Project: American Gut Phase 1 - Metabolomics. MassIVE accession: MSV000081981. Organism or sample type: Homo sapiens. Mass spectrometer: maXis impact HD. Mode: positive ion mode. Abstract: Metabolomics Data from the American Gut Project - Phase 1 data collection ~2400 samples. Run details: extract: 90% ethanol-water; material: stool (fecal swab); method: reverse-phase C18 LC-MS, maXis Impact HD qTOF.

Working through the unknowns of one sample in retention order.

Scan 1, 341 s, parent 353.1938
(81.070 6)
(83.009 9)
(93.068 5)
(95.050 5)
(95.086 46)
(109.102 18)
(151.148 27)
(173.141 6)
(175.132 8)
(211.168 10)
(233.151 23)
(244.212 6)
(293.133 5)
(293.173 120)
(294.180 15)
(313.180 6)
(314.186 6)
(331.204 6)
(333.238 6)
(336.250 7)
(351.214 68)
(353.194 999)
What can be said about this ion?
Ion formula C17H30NaO6+; adduct and structure open. This scan alone may not settle the call. (p = 0.92).
Assigned peaks: 353.194 C17H30NaO6+ precursor; 293.173 C15H26NaO4+ loss of C2H4O2; 233.151 C13H22NaO2+; 151.148 C11H19+; 109.102 C8H13+; 95.086 C7H11+; 95.050 C6H7O+; 81.070 C6H9+

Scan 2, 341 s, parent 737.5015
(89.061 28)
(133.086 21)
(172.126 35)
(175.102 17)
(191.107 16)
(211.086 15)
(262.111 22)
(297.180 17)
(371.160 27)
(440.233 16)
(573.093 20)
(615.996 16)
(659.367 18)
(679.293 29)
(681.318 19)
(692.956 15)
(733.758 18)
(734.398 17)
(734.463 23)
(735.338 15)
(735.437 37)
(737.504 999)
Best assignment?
Ion formula probably C36H74NaO13+. Another ion of the same compound would help confirm this.

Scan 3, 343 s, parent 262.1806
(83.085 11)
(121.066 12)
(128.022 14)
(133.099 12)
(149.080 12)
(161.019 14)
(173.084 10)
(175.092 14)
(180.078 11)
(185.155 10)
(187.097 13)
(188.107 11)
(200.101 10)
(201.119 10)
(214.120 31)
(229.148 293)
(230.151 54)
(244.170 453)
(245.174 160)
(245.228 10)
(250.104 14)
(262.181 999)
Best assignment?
Ion formula C16H24NO2+; adduct and structure open. This scan alone may not settle the call.

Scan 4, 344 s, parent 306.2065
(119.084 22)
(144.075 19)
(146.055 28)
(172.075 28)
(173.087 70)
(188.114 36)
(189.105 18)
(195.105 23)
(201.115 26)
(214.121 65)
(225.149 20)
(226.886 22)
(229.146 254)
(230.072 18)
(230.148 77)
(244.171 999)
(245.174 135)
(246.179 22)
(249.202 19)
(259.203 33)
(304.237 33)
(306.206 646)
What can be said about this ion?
C18H28NO3+; most likely C18H27NO3 as [M+H]+. No structure assigned. This scan alone may not settle the call. (p = 0.83).
Chance of each structure for C18H27NO3 [M+H]+: Droxypropine, CCC(=O)C1(c2ccccc2)CCN(CCOCCO)CC1 0.38; other 0.62
Assigned peaks: 306.206 C18H28NO3+ precursor; 244.171 C16H22NO+ loss of C2H6O2; 229.146 C15H19NO+•

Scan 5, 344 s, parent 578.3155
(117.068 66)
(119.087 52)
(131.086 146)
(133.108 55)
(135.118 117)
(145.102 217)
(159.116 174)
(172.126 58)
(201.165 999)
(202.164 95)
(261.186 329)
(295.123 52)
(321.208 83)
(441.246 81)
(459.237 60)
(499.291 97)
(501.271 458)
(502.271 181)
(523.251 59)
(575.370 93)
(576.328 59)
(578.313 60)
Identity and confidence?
Ion formula probably C27H48NO12+. This scan alone may not settle the call.

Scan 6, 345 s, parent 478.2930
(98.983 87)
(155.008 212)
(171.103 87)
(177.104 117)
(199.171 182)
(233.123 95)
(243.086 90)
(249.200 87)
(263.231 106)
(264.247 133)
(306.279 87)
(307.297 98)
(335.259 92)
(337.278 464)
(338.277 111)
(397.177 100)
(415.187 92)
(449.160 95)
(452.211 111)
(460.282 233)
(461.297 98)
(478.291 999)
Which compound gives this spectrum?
Ion formula probably C23H45NO7P+.

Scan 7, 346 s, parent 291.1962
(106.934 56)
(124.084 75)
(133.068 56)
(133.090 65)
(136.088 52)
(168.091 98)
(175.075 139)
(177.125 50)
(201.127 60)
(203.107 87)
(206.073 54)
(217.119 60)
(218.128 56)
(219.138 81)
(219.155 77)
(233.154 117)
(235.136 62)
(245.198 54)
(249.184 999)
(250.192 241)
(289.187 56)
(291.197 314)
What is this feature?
C18H27O3+; most likely C18H26O3 as [M+H]+. No structure assigned. (p = 0.90).
Chance of each structure for C18H26O3 [M+H]+: Octinoxate, CCCCC(CC)COC(=O)C=Cc1ccc(OC)cc1 0.36; COc1cc(C)c(OC(C)=O)c2c1C(C)CCC2C(C)C 0.03; other 0.61
Assigned peaks: 291.197 C18H27O3+ precursor; 249.184 C16H25O2+ loss of C2H2O; 233.154 C15H21O2+ loss of C3H6O; 219.138 C14H19O2+ loss of C4H8O; 203.107 C13H15O2+ loss of C5H12O; 201.127 C14H17O+ loss of C4H10O2; 175.075 C11H11O2+

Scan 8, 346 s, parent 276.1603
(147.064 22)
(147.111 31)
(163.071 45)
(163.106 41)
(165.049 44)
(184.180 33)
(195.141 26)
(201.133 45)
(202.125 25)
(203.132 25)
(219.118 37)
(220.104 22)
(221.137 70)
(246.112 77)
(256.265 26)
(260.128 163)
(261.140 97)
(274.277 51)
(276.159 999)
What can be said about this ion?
Ion formula C16H22NO3+; adduct and structure open. This scan alone may not settle the call.

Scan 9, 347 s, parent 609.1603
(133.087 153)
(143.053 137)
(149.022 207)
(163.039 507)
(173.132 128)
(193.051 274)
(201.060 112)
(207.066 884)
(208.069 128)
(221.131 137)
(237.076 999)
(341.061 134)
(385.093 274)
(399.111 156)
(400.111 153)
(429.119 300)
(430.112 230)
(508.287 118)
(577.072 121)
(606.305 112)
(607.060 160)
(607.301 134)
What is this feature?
Ion formula probably C31H29O13+. (p = 0.66).
Assigned peaks: 430.112 C18H22O12+•; 429.119 C22H21O9+; 400.111 C28H16O3+•; 385.093 C20H17O8+; 237.076 C12H13O5+; 207.066 C11H11O4+; 201.060 C5H13O8+; 173.132 C13H17+; 163.039 C9H7O3+

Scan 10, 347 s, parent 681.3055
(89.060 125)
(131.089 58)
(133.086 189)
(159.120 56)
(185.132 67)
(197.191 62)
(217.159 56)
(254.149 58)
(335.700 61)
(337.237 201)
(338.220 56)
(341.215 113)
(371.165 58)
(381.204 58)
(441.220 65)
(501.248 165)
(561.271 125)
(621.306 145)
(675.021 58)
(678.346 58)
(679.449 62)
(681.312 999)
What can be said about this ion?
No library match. Formula: undetermined. By mass alone: 89.060 C4H9O2+.

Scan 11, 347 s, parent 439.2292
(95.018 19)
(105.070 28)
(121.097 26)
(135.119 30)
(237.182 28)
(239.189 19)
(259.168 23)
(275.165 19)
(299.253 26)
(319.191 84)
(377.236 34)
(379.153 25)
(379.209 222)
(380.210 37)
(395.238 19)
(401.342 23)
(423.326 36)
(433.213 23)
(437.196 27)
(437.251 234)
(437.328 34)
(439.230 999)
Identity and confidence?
Ion formula probably C21H36NaO8+. This scan alone may not settle the call.

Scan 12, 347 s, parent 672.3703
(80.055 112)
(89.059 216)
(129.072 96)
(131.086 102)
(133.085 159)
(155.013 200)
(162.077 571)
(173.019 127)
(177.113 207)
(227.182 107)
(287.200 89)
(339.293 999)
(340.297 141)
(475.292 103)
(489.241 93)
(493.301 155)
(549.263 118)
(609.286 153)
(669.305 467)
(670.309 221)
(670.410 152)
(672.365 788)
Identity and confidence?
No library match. Formula: undetermined. By mass alone: 162.077 C7H8N5+, 131.086 C10H11+.

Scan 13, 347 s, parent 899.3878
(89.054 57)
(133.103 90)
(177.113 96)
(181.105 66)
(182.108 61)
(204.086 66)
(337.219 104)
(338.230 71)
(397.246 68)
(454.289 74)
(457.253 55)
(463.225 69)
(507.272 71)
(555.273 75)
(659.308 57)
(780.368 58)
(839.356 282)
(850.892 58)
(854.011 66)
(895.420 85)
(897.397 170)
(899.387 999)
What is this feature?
Ion formula probably C41H64NaO20+. This scan alone may not settle the call.

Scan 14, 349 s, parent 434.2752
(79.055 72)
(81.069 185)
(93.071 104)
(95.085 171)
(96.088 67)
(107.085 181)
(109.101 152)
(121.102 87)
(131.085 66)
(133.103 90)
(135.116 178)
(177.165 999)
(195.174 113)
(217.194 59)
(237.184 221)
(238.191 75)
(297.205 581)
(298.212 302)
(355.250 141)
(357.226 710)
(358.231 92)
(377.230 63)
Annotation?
Ion formula probably C21H40NO8+. This scan alone may not settle the call.

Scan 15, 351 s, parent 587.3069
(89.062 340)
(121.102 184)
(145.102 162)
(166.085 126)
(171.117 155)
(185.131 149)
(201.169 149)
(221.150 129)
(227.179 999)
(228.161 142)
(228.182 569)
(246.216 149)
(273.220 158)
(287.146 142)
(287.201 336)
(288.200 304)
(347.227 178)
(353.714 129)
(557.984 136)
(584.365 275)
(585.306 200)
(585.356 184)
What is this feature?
Ion formula probably C29H47O12+. This scan alone may not settle the call. Some main peaks are unassigned, so the spectrum may be mixed.

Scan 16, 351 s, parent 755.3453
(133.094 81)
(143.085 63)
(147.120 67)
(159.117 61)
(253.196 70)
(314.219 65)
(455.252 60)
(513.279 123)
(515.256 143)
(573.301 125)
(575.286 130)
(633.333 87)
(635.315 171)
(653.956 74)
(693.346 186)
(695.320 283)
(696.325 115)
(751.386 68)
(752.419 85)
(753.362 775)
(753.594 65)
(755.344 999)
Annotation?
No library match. Formula: undetermined. By mass alone: 159.117 C12H15+, 143.085 C11H11+.

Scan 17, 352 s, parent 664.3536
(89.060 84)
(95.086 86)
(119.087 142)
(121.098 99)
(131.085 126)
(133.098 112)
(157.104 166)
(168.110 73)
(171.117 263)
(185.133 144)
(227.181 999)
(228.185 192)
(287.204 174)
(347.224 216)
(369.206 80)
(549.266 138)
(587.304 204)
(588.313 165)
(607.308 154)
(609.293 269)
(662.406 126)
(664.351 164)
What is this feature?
Ion formula probably C31H54NO14+. Another ion of the same compound would help confirm this.

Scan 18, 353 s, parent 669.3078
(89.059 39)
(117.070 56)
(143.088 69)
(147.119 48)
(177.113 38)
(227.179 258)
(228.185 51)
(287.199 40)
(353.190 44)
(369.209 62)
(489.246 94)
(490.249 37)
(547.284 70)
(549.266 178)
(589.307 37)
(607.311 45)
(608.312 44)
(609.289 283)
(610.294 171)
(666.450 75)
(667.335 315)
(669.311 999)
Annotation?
Ion formula probably C31H50NaO14+. (p = 0.71).
Assigned peaks: 669.311 C31H50NaO14+ precursor; 610.294 C29H47NaO12+•; 609.289 C29H46NaO12+ loss of C2H4O2; 607.311 C30H48NaO11+ loss of CH2O3; 549.266 C27H42NaO10+; 489.246 C25H38NaO8+; 353.190 C26H25O+; 287.199 C17H28NaO2+; 227.179 C17H23+; 177.113 C8H17O4+; 117.070 C9H9+; 89.059 C4H9O2+

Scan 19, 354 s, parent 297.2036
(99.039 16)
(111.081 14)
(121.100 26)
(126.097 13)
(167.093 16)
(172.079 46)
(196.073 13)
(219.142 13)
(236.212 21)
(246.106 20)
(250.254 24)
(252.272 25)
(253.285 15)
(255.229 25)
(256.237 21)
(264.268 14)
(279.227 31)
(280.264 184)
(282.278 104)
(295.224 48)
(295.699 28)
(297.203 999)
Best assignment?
Ion formula C15H30NaO4+; adduct and structure open. Another ion of the same compound would help confirm this.

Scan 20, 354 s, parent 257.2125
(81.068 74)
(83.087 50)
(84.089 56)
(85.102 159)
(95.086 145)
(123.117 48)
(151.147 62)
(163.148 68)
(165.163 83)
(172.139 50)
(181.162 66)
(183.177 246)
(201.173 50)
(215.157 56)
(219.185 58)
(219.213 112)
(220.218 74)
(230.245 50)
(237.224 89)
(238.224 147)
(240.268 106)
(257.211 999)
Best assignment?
Ion formula probably C15H29O3+. This scan alone may not settle the call.

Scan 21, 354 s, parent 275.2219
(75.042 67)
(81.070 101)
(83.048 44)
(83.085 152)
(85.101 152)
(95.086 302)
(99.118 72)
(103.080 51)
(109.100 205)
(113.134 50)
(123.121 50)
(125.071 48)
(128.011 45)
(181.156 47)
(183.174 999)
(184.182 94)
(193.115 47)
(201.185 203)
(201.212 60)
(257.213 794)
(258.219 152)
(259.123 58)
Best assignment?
Probably MG 12:0, C15H30O4, as [M+H]+. (p = 0.89).
Assigned peaks: 201.185 C12H25O2+ loss of C3H6O2; 183.174 C12H23O+ loss of C3H8O3; 95.086 C7H11+; 85.101 C6H13+; 83.085 C6H11+; 81.070 C6H9+

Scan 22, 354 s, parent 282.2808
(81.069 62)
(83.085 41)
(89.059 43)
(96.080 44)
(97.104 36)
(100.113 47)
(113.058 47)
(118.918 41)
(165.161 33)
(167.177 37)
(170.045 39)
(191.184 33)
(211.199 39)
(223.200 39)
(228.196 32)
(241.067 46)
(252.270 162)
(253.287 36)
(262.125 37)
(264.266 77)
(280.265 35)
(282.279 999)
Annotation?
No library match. Formula: undetermined. Mass differences fit CH2O to 252.270.
